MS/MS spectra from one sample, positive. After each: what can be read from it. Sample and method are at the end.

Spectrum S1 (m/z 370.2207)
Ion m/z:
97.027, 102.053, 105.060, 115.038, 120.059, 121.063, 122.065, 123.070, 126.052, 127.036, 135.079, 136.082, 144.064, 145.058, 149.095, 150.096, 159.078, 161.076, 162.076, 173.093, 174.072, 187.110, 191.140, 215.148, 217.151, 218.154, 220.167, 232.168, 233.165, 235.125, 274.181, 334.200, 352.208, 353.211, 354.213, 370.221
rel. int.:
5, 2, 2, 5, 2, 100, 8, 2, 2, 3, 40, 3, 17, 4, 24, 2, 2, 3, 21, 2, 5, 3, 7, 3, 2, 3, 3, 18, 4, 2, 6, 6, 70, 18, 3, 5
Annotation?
C19H32NO6+; most likely C19H31NO6 as [M+H]+. No structure assigned. Confidence 0.83. Observed at 3.6 min.
Peak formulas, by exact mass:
  370.221 C19H32NO6+ precursor
  352.208 C19H30NO5+
  334.200 C19H28NO4+
  274.181 C17H24NO2+
  232.168 C15H22NO+
  162.076 C6H12NO4+
  149.095 C10H13O+
  144.064 C6H10NO3+
  135.079 C9H11O+
  121.063 C8H9O+
  115.038 C5H7O3+
  97.027 C5H5O2+

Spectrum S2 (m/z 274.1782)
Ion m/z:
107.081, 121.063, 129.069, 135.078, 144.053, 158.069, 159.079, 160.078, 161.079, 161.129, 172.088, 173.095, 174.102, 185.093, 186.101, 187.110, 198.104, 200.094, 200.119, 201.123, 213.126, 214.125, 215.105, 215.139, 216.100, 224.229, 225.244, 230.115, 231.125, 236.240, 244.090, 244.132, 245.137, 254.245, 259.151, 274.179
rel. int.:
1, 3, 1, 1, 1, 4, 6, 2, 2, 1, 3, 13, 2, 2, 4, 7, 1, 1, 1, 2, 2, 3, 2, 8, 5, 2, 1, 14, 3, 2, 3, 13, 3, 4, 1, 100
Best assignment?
Tentative formulas, best first: C17H24NO2+ (score 0.71, explains 61%). If right, neutral C17H23NO2, [M+H]+. Under C17H24NO2+: main product ions: 244.132 C15H18NO2+, 230.115 C14H16NO2+, 216.100 C13H14NO2+, 215.105 C14H15O2+, 213.126 C15H17O+, 187.110 C13H15O+, 173.095 C12H13O+, 159.079 C11H11O+, 129.069 C10H9+, 121.063 C8H9O+. Precursor loses C3H9N to 215.105. Observed at 4.9 min.

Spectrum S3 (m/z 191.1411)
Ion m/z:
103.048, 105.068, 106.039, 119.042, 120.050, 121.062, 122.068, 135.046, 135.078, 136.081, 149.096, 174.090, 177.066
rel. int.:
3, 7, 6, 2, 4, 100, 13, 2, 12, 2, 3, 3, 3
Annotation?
Ion formula probably C13H19O+. May be an in-source fragment. Some main peaks are unassigned, so the spectrum may be mixed. Observed at 3.8 min.

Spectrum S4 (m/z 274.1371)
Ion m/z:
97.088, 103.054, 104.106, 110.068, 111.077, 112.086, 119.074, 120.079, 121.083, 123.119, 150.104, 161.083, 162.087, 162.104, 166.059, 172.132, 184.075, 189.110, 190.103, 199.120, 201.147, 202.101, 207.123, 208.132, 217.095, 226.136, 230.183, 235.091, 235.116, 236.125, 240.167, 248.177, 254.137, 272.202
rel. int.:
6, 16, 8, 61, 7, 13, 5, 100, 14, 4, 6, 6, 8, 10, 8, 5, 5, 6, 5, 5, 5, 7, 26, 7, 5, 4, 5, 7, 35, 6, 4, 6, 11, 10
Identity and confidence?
Precursor loses C6H10O5 to 112.086. Low-mass fragments fit 104.106 C5H14NO+. Observed at 3.5 min.

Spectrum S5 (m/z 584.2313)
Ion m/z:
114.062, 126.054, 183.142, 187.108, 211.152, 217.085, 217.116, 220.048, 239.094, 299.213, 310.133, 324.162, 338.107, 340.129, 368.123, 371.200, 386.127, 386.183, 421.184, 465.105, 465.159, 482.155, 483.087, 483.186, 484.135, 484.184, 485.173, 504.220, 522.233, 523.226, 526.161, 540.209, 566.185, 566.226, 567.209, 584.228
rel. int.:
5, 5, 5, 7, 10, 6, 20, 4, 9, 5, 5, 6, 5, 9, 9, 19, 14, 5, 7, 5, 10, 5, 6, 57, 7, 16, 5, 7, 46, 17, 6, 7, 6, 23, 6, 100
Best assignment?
Precursor loses NH3 to 567.209, H2O to 566.226. Observed at 3.0 min.

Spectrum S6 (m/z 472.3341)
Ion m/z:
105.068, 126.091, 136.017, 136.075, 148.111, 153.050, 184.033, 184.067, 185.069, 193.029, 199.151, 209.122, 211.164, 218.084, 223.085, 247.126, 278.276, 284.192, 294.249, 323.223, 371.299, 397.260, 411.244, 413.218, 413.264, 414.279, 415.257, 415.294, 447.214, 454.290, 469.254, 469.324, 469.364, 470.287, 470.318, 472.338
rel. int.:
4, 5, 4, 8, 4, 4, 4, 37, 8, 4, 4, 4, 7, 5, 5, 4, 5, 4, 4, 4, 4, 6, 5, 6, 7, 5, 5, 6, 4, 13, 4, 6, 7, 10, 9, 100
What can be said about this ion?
Ion formula probably C27H47NNaO4+. Another ion of the same compound would help confirm this. Observed at 5.3 min.

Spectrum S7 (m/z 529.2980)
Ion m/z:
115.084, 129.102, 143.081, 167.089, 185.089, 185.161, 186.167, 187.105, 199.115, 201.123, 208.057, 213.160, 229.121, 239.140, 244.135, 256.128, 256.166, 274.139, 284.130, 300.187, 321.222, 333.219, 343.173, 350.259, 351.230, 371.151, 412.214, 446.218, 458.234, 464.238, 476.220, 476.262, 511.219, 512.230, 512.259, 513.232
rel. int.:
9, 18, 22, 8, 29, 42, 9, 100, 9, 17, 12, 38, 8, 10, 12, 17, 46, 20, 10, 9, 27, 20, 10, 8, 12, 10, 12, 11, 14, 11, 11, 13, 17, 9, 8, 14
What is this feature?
Ion formula probably C26H45N2O7S+. This scan alone may not settle the call. Confidence 0.62. Observed at 3.2 min.
Peak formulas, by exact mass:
  476.262 C23H42NO7S+
  458.234 C26H36NO4S+
  446.218 C21H36NO7S+
  412.214 C21H34NO5S+
  371.151 C18H27O6S+
  343.173 C17H27O7+
  229.121 C15H17O2+
  213.160 C11H21N2O2+
  201.123 C9H17N2O3+
  199.115 C11H19OS+
  167.089 C10H15S+
  143.081 C6H11N2O2+
  129.102 C6H13N2O+

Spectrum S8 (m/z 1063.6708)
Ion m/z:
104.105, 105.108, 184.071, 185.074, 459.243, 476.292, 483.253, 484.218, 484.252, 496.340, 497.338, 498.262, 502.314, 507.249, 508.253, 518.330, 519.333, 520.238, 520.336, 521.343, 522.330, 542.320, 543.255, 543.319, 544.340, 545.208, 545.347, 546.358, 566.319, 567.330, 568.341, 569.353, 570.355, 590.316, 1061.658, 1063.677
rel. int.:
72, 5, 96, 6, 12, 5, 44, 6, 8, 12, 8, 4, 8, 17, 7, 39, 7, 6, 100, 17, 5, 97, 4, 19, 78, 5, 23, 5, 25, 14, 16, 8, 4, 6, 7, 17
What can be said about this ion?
Ion formula probably C52H100N2NaO14P2+. What was isolated is the M+2 isotope of that ion. Observed at 5.8 min.

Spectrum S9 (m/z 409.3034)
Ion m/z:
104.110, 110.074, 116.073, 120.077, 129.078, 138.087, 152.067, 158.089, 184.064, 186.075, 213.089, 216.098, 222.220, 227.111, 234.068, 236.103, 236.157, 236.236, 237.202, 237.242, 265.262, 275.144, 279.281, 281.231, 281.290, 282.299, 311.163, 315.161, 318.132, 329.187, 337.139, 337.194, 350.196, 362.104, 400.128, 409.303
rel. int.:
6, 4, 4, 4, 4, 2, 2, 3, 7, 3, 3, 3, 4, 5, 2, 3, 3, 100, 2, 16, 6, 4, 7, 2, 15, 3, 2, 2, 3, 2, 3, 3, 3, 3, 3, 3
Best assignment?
Ion formula probably C21H42N2NaO4+. Another ion of the same compound would help confirm this. Confidence 0.76. Observed at 3.0 min.
Peak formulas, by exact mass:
  409.303 C21H42N2NaO4+ precursor
  279.281 C18H35N2+

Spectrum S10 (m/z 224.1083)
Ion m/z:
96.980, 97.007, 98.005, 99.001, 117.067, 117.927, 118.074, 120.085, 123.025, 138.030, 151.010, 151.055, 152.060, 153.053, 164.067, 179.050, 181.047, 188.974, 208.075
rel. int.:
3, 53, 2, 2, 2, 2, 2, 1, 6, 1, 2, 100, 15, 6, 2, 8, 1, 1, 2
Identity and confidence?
Tentative formulas, best first: C12H15FNO2+ (score 0.32, explains 63%). Observed at 2.6 min.

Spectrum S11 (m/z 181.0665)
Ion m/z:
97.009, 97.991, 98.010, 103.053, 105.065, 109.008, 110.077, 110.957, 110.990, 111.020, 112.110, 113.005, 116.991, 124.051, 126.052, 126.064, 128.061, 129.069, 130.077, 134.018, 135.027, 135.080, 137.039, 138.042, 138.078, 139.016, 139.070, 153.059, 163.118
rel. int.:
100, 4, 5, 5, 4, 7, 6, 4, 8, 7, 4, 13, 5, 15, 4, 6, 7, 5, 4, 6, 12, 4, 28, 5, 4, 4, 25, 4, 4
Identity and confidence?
Tentative formulas, best first: C10H13OS+ (score 0.11, explains 46%). Precursor loses C5H8 to 113.005. Observed at 2.9 min.

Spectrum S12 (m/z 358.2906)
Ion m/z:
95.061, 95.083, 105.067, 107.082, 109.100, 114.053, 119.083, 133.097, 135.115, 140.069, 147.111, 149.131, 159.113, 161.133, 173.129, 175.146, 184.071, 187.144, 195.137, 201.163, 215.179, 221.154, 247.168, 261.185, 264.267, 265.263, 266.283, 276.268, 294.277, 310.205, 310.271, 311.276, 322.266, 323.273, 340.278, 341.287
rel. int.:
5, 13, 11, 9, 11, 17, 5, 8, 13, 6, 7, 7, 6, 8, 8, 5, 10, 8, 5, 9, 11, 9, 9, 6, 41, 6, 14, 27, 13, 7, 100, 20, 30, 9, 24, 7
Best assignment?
Ion formula probably C20H40NO4+. This scan alone may not settle the call. Confidence 0.81. Observed at 5.7 min.
Peak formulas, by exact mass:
  310.271 C19H36NO2+
  294.277 C19H36NO+
  276.268 C19H34N+
  266.283 C18H36N+
  264.267 C18H34N+
  195.137 C12H19O2+
  175.146 C13H19+
  161.133 C12H17+
  149.131 C11H17+
  140.069 C7H10NO2+
  135.115 C10H15+
  109.100 C8H13+

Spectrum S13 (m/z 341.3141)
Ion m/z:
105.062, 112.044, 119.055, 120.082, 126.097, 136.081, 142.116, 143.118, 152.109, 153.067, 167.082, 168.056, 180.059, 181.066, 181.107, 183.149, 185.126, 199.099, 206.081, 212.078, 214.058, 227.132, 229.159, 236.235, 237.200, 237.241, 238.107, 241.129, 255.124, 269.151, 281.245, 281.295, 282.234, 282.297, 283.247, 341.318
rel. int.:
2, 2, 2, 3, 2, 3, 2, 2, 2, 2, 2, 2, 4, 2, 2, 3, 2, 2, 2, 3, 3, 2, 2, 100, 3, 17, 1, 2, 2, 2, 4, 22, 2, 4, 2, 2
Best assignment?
Ion formula probably C20H41N2O2+. Confidence 0.89. Observed at 2.9 min.
Peak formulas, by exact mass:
  341.318 C20H41N2O2+ precursor
  281.295 C18H37N2+
  236.235 C16H30N+

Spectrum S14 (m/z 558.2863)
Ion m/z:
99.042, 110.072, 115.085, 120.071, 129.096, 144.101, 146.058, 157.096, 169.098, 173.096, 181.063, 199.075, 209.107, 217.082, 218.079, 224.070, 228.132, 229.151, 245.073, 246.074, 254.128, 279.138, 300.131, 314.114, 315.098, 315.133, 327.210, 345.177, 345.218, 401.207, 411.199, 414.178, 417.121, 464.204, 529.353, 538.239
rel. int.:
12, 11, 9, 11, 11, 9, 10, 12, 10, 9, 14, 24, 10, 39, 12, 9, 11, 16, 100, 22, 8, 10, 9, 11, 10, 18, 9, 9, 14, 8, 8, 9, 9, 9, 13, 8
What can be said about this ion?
Ion formula probably C26H41N5NaO7+. Another ion of the same compound would help confirm this. Confidence 0.63. Observed at 3.4 min.
Peak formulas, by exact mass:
  411.199 C20H28N4NaO4+
  229.151 C9H22N2NaO3+
  199.075 C13H11O2+
  173.096 C12H13O+
  157.096 C7H13N2O2+
  144.101 C7H14NO2+
  110.072 C5H8N3+

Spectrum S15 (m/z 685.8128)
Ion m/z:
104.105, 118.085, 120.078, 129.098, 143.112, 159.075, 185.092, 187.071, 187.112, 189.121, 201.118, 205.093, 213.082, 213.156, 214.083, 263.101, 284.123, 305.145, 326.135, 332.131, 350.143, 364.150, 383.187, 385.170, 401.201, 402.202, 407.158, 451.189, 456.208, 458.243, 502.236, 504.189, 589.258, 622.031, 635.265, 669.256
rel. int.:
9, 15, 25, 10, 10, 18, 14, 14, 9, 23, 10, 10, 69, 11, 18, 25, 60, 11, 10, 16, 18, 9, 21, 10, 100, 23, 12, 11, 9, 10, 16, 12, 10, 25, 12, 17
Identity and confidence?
Low-mass fragments fit 118.085 C5H12NO2+, 104.105 C5H14NO+. Observed at 3.7 min.

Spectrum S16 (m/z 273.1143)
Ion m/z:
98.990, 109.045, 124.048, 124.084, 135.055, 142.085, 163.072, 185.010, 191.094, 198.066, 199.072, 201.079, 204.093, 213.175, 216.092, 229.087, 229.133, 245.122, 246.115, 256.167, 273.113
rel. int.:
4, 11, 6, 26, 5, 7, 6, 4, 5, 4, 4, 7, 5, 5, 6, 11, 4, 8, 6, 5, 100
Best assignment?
Ion formula probably C14H14FN4O+. Confidence 0.52. Observed at 2.0 min.
Peak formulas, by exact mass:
  273.113 C14H14FN4O+ precursor
  245.122 C13H14FN4+
  229.087 C12H10FN4+
  216.092 C12H11FN3+
  204.093 C11H11FN3+
  201.079 C10H9N4O+
  198.066 C11H8N3O+
  191.094 C9H11N4O+
  135.055 C7H7N2O+
  109.045 C7H6F+
Candidates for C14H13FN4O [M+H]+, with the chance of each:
  Cc1nn(C)c2c1C(c1ccccc1F)=NCC(=O)N2, p=48%
  other, p=52%

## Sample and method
Source given for the study: animalia
Instrument: maXis
Preparation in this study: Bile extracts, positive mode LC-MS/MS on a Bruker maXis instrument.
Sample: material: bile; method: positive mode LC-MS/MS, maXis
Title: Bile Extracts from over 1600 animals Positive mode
